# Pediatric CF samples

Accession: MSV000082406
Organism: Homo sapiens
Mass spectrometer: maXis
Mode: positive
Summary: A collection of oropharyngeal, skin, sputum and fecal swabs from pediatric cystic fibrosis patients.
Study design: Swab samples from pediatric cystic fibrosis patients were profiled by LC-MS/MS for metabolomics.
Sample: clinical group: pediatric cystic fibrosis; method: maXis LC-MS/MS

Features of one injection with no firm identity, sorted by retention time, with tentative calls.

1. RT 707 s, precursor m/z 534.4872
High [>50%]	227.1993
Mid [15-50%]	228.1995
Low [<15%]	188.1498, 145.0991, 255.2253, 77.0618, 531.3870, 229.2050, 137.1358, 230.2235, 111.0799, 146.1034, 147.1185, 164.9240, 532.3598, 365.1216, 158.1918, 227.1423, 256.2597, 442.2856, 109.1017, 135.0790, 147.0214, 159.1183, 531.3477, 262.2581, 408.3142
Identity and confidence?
Ranked ion formulas (unconfirmed): C34H64NO3+ (score 0.13, explains 29%).

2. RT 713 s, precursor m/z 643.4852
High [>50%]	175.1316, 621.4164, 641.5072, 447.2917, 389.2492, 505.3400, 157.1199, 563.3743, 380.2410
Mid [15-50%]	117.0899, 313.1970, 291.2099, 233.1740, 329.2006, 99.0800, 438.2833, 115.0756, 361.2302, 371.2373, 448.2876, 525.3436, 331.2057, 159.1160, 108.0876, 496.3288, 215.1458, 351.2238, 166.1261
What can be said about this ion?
Small ions: 159.1160 C12H15+, 115.0756 C6H11O2+.

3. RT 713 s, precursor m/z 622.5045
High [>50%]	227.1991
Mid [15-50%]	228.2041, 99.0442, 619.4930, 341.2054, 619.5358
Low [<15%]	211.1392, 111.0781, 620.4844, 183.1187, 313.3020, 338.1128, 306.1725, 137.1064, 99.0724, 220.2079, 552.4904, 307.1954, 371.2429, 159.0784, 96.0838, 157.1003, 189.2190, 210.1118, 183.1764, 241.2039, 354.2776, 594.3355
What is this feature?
Tentative composition C37H68NO6+. A better scan would help confirm this.

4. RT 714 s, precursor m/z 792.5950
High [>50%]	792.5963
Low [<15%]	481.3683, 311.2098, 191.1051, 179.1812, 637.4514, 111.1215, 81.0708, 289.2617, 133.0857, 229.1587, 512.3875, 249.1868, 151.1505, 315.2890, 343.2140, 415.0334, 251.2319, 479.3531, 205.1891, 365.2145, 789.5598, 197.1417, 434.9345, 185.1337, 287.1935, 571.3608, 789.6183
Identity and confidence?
Tentative composition C44H83NNaO9+. Another ion of the same compound would help confirm this.

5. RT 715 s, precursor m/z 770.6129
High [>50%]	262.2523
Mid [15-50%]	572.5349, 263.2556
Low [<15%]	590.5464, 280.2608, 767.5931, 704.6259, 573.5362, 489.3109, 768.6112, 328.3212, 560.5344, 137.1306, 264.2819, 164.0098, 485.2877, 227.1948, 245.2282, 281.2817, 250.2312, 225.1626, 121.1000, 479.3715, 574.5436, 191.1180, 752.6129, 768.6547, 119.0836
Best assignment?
Ion C44H84NO9+, likely [M+H]+ of C44H83NO9; structure open. A better scan would help confirm this.
Peak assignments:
  121.1000 = C9H13+
  225.1626 = C17H21+
  262.2523 = C18H32N+
  281.2817 = C19H37O+
  328.3212 = C20H42NO2+
  479.3715 = C29H51O5+
  590.5464 = C38H72NO3+ (loss of C6H12O6)

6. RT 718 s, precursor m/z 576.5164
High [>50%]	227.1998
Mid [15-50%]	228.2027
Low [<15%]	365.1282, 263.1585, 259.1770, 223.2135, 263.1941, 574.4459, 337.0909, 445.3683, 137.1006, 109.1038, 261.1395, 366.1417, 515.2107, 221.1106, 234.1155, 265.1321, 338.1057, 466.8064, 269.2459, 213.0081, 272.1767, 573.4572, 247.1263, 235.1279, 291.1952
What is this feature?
Ion C33H70NO6+, likely [M+NH4]+ of C33H66O6; structure open. A better scan would help confirm this.
Possible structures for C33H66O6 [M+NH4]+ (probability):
  2-[2-[2-(2-tridecoxyethoxy)ethoxy]ethoxy]ethyl dodecanoate, CCCCCCCCCCCCCOCCOCCOCCOCCOC(=O)CCCCCCCCCCC: 41%
  not listed: 59%
Peak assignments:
  227.1998 = C14H27O2+
  269.2459 = C17H33O2+

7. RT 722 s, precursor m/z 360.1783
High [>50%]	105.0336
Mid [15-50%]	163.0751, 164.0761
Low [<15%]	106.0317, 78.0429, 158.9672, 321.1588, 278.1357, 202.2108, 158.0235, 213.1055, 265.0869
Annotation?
Tentative composition C20H26NO5+. The call may need more than this one scan.
Possible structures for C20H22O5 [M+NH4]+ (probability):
  Di(propylene glycol) dibenzoate, CC(COCC(C)OC(=O)c1ccccc1)OC(=O)c1ccccc1: 27%
  3-(3-benzoyloxypropoxy)propyl benzoate, O=C(OCCCOCCCOC(=O)c1ccccc1)c1ccccc1: 5%
  2-(2-benzoyloxypropoxy)propyl benzoate, CC(COC(=O)c1ccccc1)OCC(C)OC(=O)c1ccccc1: 5%
  not listed: 63%
Peak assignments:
  105.0336 = C7H5O+
  163.0751 = C10H11O2+ (loss of C10H15NO3)

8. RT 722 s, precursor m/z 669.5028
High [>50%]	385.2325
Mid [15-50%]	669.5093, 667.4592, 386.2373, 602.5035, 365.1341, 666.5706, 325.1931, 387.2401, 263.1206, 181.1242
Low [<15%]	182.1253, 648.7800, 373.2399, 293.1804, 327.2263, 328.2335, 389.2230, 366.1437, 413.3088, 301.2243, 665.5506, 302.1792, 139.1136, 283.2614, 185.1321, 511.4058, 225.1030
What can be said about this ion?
Tentative composition C42H69O6+. A better scan would help confirm this. Some main peaks are unassigned, so the spectrum may be mixed.

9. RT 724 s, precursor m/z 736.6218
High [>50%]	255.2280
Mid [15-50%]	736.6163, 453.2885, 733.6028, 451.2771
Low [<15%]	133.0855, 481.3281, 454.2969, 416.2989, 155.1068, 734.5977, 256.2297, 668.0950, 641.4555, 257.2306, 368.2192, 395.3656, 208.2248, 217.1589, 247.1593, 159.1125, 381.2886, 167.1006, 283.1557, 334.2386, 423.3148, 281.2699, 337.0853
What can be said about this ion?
Small ions: 159.1125 C7H15N2O2+, 155.1068 C9H15O2+, 133.0855 C6H13O3+.

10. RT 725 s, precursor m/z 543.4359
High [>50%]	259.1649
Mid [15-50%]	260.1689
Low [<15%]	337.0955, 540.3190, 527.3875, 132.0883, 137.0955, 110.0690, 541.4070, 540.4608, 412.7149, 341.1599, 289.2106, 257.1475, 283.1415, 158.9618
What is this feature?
Ranked ion formulas (unconfirmed): C30H59N2O6+ (score 0.16, explains 46%).

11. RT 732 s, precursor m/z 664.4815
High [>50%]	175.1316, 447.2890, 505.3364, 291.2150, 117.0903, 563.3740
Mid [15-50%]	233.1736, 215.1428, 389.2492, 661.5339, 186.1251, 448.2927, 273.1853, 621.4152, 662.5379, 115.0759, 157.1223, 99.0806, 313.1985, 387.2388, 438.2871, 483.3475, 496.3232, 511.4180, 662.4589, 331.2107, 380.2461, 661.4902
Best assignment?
Small ions: 157.1223 C9H17O2+, 99.0806 C6H11O+.

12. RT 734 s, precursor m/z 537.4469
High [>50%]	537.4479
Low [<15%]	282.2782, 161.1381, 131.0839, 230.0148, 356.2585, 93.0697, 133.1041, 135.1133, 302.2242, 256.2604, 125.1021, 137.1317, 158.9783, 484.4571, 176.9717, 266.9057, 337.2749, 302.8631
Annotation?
Tentative composition C31H62NaO5+. Another ion of the same compound would help confirm this.

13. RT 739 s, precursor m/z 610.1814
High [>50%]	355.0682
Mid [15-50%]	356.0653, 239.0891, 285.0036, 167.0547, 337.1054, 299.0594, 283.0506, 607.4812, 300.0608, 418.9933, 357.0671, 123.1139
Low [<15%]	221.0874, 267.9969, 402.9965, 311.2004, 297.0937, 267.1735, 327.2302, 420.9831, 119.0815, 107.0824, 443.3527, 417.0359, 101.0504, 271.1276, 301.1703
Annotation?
Reads as siloxane background ion. A better scan would help confirm this.

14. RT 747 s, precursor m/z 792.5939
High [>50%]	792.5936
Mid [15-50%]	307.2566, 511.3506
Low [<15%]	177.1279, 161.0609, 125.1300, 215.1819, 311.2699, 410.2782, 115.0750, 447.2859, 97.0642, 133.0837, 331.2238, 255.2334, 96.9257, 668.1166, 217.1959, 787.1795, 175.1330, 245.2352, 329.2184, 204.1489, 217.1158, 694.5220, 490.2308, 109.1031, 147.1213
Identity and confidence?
Tentative composition C44H83NNaO9+. Another ion of the same compound would help confirm this.

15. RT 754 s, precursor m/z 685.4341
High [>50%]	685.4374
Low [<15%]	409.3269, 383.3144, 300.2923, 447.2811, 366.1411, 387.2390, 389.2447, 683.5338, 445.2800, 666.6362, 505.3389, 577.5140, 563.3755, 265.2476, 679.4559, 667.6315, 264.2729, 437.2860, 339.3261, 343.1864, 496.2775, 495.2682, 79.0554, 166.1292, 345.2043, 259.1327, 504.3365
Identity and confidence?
Tentative composition C42H63NaO4P+. Another ion of the same compound would help confirm this.

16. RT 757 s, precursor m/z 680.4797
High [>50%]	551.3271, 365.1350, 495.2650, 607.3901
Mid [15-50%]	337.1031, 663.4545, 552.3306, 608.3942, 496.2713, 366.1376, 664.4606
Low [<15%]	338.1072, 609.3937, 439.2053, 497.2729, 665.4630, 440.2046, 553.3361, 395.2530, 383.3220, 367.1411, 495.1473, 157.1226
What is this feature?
Likely Tris(2,4-di-tert-butylphenyl)phosphate, CC(C)(C)c1ccc(OP(=O)(Oc2ccc(C(C)(C)C)cc2C(C)(C)C)Oc2ccc(C(C)(C)C)cc2C(C)(C)C)c(C(C)(C)C)c1 (C42H63O4P, [M+NH4]+). A better scan would help confirm this.
Possible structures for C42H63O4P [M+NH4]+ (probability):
  Tris(2,4-di-tert-butylphenyl)phosphate, CC(C)(C)c1ccc(OP(=O)(Oc2ccc(C(C)(C)C)cc2C(C)(C)C)Oc2ccc(C(C)(C)C)cc2C(C)(C)C)c(C(C)(C)C)c1: 72%
  not listed: 28%
Peak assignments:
  495.2650 = C30H40O4P+ (loss of C12H27N)
  551.3271 = C34H48O4P+ (loss of C8H19N)
  607.3901 = C38H56O4P+ (loss of C4H11N)
  663.4545 = C42H64O4P+ (loss of NH3)

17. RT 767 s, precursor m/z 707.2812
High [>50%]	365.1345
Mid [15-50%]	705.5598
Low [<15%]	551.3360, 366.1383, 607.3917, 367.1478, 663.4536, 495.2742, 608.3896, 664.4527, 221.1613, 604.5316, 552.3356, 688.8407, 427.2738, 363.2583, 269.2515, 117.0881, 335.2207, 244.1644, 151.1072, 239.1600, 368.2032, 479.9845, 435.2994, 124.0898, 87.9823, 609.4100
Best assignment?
Tentative composition C40H44NaO10+.
Peak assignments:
  365.1345 = C20H22NaO5+
  367.1478 = C29H19+
  495.2742 = C30H39O6+

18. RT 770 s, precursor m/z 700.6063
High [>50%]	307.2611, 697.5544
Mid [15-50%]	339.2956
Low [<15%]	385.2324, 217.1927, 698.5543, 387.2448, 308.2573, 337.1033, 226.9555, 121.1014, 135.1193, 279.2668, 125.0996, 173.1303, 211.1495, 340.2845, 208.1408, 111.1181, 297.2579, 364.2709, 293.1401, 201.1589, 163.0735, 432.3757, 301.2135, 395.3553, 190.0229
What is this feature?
Tentative composition C41H82NO7+.

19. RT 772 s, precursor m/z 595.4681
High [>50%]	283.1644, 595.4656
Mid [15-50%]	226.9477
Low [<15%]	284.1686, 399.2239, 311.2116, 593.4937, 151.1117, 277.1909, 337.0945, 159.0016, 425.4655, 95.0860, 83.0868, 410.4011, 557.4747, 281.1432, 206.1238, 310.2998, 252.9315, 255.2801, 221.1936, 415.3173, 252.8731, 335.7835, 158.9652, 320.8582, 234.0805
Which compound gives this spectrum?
Small ions: 151.1117 C10H15O+, 95.0860 C7H11+.
